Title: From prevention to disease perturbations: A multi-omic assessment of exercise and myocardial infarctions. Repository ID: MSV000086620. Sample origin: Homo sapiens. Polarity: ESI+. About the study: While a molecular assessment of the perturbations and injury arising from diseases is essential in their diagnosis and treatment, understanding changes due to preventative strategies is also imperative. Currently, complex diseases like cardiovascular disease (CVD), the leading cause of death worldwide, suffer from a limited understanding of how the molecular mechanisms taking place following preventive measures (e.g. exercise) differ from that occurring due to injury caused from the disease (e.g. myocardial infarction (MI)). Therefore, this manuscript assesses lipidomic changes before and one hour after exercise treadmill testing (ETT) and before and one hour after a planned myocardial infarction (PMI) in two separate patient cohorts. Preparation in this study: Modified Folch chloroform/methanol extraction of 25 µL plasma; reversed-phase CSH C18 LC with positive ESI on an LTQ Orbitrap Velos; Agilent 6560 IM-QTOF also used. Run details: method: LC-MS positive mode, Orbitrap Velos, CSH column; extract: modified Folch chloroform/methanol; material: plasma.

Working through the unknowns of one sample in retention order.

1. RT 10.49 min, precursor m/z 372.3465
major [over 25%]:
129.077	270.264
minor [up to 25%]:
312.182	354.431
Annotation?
Ion formula probably C22H46NO3+. A better scan would help confirm this. Some main peaks are unassigned, so the spectrum may be mixed.

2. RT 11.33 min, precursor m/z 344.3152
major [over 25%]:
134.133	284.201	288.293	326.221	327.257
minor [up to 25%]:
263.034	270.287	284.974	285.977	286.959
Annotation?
Ion formula probably C20H42NO3+. Some main peaks are unassigned, so the spectrum may be mixed.

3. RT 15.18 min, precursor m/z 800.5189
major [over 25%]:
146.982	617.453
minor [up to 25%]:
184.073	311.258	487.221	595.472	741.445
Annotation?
Ion C44H76NNaO8P+, likely [M+Na]+ of C44H76NO8P; structure open. Likely class: Glycerophospholipids.
Assigned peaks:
- 146.982 C2H5NaO4P+
- 311.258 C19H35O3+
- 487.221 C25H37NaO6P+
- 595.472 C39H63O4+
- 741.445 C41H67NaO8P+ (loss of C3H9N)

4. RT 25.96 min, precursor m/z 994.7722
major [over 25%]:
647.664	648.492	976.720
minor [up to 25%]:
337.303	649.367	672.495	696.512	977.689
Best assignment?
Ion formula probably C65H102NO6+. What was isolated is the M+2 isotope of that ion.

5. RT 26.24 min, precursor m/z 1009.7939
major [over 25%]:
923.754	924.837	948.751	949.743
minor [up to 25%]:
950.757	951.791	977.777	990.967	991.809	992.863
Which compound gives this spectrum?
Ion formula probably C65H105N2O6+. This ion alone may not settle the call.

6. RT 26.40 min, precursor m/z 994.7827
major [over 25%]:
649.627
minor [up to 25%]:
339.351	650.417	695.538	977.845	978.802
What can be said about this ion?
Ion formula probably C65H104NO6+.
Assigned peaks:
- 649.627 C46H81O+
- 695.538 C48H71O3+

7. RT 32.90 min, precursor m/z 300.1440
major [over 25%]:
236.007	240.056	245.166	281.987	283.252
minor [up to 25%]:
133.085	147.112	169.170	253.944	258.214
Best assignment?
By mass alone: 147.112 C6H15N2O2+.
